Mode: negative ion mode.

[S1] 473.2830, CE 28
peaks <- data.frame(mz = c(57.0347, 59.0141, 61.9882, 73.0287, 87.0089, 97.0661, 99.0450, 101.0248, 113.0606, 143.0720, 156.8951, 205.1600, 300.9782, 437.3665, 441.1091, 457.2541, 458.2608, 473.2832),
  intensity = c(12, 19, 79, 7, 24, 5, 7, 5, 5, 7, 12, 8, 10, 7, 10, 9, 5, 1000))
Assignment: Ion formula probably C28H42O4P-. The call may need more than this one scan. Retention 347 s.

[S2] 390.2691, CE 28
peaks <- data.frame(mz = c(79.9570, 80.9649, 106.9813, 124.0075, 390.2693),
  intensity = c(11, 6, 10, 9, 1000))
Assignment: Main product ions: 124.0075 C2H6NO3S-, 106.9813 C2H3O3S-. [M-H]- of C20H41NO4S; a weak lead is Tau-C18:0, CCCCCCCCCCCCCCCCCC(=O)NCCS(=O)(=O)O or something close to it. Class: Fatty Acyls. Estimated probability 0.60. Retention 353 s.
Ranked candidates for C20H41NO4S [M-H]-: 60% Tau-C18:0, CCCCCCCCCCCCCCCCCC(=O)NCCS(=O)(=O)O | 40% not listed

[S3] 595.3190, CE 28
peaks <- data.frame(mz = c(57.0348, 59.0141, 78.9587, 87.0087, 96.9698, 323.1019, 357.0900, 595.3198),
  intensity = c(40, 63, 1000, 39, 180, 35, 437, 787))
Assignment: Main product ions: 357.0900 C11H22N2O7PS-, 96.9698 H2O4P-, 78.9587 O3P-. [M-H]- of C27H53N2O8PS; a weak lead is hexadecanoyl-4'-phosphopantetheine, CCCCCCCCCCCCCCCC(=O)SCCNC(=O)CCNC(=O)C(O)C(C)(C)COP(=O)(O)O or something close to it. Estimated probability 0.51. Retention 353 s.
Ranked candidates for C27H53N2O8PS [M-H]-: 51% hexadecanoyl-4'-phosphopantetheine, CCCCCCCCCCCCCCCC(=O)SCCNC(=O)CCNC(=O)C(O)C(C)(C)COP(=O)(O)O | 49% not listed

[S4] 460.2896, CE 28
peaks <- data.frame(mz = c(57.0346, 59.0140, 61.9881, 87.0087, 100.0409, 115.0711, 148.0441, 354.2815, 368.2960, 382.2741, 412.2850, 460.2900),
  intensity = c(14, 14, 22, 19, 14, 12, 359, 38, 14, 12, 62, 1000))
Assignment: Mass differences fit CH4S to 412.2850. Main product ions: 412.2850 C26H38NO3-, 354.2815 C24H36NO-, 148.0441 C5H10NO2S-, 87.0087 C3H3O3-. Likely formula C27H43NO3S ([M-H]-, ion C27H42NO3S-). Class: Carboxylic acids and derivatives. Estimated probability 0.81. Retention 346 s.

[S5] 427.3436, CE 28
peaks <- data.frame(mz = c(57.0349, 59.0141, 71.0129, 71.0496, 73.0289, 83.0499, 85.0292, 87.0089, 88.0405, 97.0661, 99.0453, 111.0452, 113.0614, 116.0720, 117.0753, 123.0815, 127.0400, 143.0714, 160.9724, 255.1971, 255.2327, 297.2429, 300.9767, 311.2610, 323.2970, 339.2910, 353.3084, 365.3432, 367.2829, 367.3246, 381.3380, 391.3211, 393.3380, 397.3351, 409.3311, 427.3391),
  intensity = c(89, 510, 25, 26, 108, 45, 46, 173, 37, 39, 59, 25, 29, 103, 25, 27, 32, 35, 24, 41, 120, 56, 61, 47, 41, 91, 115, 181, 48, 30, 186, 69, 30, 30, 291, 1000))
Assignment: Mass differences fit CH2O2 to 381.3380. Fragments with one fitting formula: 116.0720 C5H10NO2-, 87.0089 C3H3O3-, 73.0289 C3H5O2-, 59.0141 C2H3O2-, 57.0349 C3H5O-. No confident formula. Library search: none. The spectrum may be mixed. Retention 352 s.

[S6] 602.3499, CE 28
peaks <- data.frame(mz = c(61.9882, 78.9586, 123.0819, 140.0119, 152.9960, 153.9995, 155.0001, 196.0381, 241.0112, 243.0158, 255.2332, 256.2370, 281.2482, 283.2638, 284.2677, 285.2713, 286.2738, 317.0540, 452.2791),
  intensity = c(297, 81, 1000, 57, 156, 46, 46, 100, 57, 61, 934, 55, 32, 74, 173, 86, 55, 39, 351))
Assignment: Fragment formulas: 452.2791 C21H43NO7P-, 255.2332 C16H31O2-, 152.9960 C3H6O5P-, 123.0819 C8H11O-. Ion formula probably C30H53NO9P-. Estimated probability 0.67. Retention 351 s.

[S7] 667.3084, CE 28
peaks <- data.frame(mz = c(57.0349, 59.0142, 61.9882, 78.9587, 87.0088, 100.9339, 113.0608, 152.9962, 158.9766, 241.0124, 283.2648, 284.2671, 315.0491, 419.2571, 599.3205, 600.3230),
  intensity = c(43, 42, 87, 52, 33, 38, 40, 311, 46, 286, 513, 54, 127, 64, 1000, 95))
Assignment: A weak lead: LPI 18:0, C27H53O12P, [M-H+HCOONa]-. Another ion of the same compound would help confirm this. Estimated probability 0.66. Retention 350 s.

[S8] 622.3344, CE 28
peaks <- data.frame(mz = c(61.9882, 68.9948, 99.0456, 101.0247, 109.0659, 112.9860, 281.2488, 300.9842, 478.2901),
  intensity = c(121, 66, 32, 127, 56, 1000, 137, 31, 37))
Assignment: Fragments with one fitting formula: 109.0659 C7H9O-, 101.0247 C4H5O3-. No confident formula. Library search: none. Retention 350 s.

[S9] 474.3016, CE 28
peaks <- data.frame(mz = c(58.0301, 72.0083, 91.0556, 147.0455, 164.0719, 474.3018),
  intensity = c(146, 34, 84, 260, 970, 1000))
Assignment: Likely the lipid FA 22:6 amide of phenylalanine (C31H41NO3, [M-H]-). Estimated probability 0.88. Retention 353 s.

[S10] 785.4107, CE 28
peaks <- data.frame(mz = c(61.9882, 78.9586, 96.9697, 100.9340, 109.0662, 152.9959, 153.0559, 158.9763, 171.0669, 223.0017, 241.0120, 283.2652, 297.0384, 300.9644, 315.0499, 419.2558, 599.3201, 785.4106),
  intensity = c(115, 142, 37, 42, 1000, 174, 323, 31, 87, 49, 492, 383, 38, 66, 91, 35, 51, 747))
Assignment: Fragments with one fitting formula: 153.0559 C8H9O3-, 109.0662 C7H9O-. No confident formula. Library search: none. Retention 351 s.

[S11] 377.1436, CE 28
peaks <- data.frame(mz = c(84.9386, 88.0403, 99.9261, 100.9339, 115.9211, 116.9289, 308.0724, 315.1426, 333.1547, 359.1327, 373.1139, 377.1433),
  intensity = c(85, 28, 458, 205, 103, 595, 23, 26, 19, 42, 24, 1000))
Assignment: Likely iron adduct ion: FeC16H32NO3Cl-. Estimated probability 0.59. Retention 352 s.

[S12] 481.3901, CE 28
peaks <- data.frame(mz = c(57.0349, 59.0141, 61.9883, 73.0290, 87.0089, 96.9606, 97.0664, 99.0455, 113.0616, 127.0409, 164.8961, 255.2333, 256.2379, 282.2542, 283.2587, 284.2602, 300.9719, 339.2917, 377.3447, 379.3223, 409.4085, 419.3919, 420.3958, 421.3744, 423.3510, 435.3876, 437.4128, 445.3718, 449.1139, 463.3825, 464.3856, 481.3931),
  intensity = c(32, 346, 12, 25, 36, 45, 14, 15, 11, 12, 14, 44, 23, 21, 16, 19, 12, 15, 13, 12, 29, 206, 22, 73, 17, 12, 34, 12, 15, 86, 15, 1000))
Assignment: Ion formula probably C29H53O5-. Estimated probability 0.81. Retention 346 s.

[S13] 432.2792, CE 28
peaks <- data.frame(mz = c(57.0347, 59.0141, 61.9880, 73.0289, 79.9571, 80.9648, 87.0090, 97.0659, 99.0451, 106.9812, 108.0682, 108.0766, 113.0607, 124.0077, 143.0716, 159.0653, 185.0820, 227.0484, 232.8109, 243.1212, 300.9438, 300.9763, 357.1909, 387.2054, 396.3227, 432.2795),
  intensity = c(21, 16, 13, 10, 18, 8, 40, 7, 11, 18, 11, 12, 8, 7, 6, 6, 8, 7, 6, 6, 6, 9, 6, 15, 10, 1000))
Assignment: Fragments with one fitting formula: 99.0451 C5H7O2-, 97.0659 C6H9O-, 87.0090 C3H3O3-, 59.0141 C2H3O2-, 57.0347 C3H5O-. Ranked ion formulas (unconfirmed): C22H42NO5S- 0.46. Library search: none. Retention 346 s.

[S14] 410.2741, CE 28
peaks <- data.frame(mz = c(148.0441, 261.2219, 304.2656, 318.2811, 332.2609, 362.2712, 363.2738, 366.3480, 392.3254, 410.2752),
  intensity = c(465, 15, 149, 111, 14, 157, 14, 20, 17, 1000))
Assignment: Mass differences fit CH4S to 362.2712. Fragments: 362.2712 C22H36NO3-, 148.0441 C5H10NO2S-. Likely the lipid FA 18:2 amide of methionine (C23H41NO3S, [M-H]-). Estimated probability 0.71. Retention 345 s.

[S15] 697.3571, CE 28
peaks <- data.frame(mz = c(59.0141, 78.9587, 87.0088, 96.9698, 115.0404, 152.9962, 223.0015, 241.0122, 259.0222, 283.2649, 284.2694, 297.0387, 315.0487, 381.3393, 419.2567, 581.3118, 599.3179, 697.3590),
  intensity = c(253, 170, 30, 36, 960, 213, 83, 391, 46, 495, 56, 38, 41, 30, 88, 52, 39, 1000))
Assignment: Fragment formulas: 283.2649 C18H35O2-, 241.0122 C6H10O8P-, 152.9962 C3H6O5P-, 115.0404 C5H7O3-, 78.9587 O3P-, 59.0141 C2H3O2-. A weak lead: PI 23:1;O, C32H59O14P, [M-H]-. Estimated probability 0.89. Retention 352 s.

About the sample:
Sample origin: Mus musculus
Mass spectrometer: Thermo Q Exactive HF hybrid Orbitrap
Material: liver
Medium: standard chow diet
Study: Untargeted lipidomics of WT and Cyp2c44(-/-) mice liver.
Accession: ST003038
